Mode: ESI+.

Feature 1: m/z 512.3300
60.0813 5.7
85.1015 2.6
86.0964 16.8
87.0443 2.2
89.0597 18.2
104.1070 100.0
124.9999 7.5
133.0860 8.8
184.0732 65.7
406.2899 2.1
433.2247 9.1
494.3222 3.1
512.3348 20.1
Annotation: By mass alone: 104.1070 C5H14NO+, 89.0597 C4H9O2+, 86.0964 C5H12N+, 60.0813 C3H10N+. Possible markers: 104.1070 (choline), 89.0597 (polyethylene glycol unit). No formula scored well. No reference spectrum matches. Retention 5.8 min.

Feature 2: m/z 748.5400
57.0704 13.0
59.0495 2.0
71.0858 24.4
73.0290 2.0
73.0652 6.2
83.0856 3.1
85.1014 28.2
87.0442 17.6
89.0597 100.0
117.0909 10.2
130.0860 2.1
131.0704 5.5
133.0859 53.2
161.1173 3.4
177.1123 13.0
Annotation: [M+NH4]+ of C36H74O14; a weak lead is CCCCCCCCCCOCCOCCOCCOCCOCCOCCOCCOCCOCCOCCOCCOCCOCCO or something close to it. Class: Organooxygen compounds. Estimated probability 0.52. Retention 5.8 min.
Chance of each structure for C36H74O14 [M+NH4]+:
- CCCCCCCCCCOCCOCCOCCOCCOCCOCCOCCOCCOCCOCCOCCOCCOCCO (0.36)
- other (0.64)
Peak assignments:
- 57.0704: C4H9+
- 71.0858: C5H11+
- 73.0652: C4H9O+
- 85.1014: C6H13+
- 87.0442: C4H7O2+
- 89.0597: C4H9O2+
- 117.0909: C6H13O2+
- 131.0704: C6H11O3+
- 177.1123: C8H17O4+

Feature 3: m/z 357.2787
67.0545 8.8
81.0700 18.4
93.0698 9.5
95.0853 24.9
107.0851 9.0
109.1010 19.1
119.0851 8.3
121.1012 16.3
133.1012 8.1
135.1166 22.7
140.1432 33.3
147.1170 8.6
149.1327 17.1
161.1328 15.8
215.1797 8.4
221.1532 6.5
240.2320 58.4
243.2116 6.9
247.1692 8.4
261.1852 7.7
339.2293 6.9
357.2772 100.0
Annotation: Best ion formula, uncertain: C24H37O2+. Class: Steroids and steroid derivatives. Estimated probability 0.87. Retention 5.8 min.
Peak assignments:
- 67.0545: C5H7+
- 81.0700: C6H9+
- 93.0698: C7H9+
- 95.0853: C7H11+
- 107.0851: C8H11+
- 109.1010: C8H13+
- 119.0851: C9H11+
- 121.1012: C9H13+
- 135.1166: C10H15+
- 147.1170: C11H15+
- 149.1327: C11H17+
- 161.1328: C12H17+
- 215.1797: C16H23+
- 221.1532: C14H21O2+
- 243.2116: C18H27+
- 247.1692: C16H23O2+
- 261.1852: C17H25O2+ (C7H12 lost)
- 357.2772: C24H37O2+ precursor

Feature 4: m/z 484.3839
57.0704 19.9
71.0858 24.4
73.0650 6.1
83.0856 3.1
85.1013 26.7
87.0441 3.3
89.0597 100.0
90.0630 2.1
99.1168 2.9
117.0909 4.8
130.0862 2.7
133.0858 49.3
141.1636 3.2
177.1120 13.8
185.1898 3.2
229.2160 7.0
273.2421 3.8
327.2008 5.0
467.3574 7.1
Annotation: [M+NH4]+ of C24H50O8; a weak lead is CCCCCCCCCCOCCOCCOCCOCCOCCOCCOCCO or something close to it. Class: Organooxygen compounds. Estimated probability 0.68. Retention 5.8 min.
Chance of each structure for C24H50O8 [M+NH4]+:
- CCCCCCCCCCOCCOCCOCCOCCOCCOCCOCCO (0.68)
- other (0.32)
Peak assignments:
- 57.0704: C4H9+
- 71.0858: C5H11+
- 73.0650: C4H9O+
- 85.1013: C6H13+
- 89.0597: C4H9O2+
- 117.0909: C6H13O2+
- 177.1120: C8H17O4+
- 229.2160: C14H29O2+
- 327.2008: C14H31O8+
- 467.3574: C24H51O8+ (NH3 lost)

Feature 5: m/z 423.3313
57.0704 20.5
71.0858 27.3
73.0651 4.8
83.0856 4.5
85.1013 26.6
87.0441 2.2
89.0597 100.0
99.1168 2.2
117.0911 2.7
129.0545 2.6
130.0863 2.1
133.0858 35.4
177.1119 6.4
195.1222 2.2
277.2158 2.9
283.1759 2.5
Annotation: [M+H]+ of C22H46O7; a weak lead is CCCCCCCCCCOCCOCCOCCOCCOCCOCCO or something close to it. Class: Organooxygen compounds. Estimated probability 0.53. Retention 5.8 min.
Chance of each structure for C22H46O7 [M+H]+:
- CCCCCCCCCCOCCOCCOCCOCCOCCOCCO (0.36)
- other (0.64)
Peak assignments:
- 57.0704: C4H9+
- 71.0858: C5H11+
- 73.0651: C4H9O+
- 83.0856: C6H11+
- 85.1013: C6H13+
- 89.0597: C4H9O2+
- 177.1119: C8H17O4+

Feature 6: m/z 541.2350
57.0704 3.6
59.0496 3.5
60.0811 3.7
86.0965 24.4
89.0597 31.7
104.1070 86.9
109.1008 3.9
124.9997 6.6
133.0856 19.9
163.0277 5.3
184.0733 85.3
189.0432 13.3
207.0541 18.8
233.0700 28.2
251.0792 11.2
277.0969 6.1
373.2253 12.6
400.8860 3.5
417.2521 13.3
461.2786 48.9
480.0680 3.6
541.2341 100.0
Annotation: Precursor loses SO3 to 461.2786. By mass alone: 104.1070 C5H14NO+, 89.0597 C4H9O2+, 86.0965 C5H12N+. Possible markers: 104.1070 (choline), 89.0597 (polyethylene glycol unit). No formula scored well. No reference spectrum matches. Retention 5.8 min.

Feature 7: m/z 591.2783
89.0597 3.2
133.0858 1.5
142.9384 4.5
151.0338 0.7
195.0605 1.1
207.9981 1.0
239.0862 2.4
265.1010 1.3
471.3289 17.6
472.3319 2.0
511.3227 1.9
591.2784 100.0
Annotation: Precursor loses SO3 to 511.3227. By mass alone: 89.0597 C4H9O2+. Possible markers: 89.0597 (polyethylene glycol unit). No formula scored well. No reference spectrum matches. Retention 5.8 min.

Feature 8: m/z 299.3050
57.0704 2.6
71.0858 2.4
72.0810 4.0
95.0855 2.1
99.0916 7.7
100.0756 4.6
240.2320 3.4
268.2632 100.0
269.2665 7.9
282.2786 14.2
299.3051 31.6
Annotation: Ion C18H39N2O+, likely [M+H]+ of C18H38N2O; structure open. Estimated probability 0.97. Retention 5.8 min.
Chance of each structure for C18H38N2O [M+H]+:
- N-[3-(methylamino)propyl]tetradecanamide, CCCCCCCCCCCCCC(=O)NCCCNC (0.30)
- N-(4-aminobutyl)tetradecanamide, CCCCCCCCCCCCCC(=O)NCCCCN (0.04)
- other (0.66)
Peak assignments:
- 72.0810: C4H10N+
- 99.0916: C5H11N2+
- 100.0756: C5H10NO+
- 268.2632: C17H34NO+ (CH5N lost)
- 282.2786: C18H36NO+ (NH3 lost)
- 299.3051: C18H39N2O+ precursor

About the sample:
Organism: Mus musculus
Acquired on: Q Exactive
Health: healthy
Treatment: control (no sleep deprivation)
Material: serum
Strain: C57BL/6N
Extract: methanol-water (4:1)
Method: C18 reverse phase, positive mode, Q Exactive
Project: ONR Primary - plasma
MassIVE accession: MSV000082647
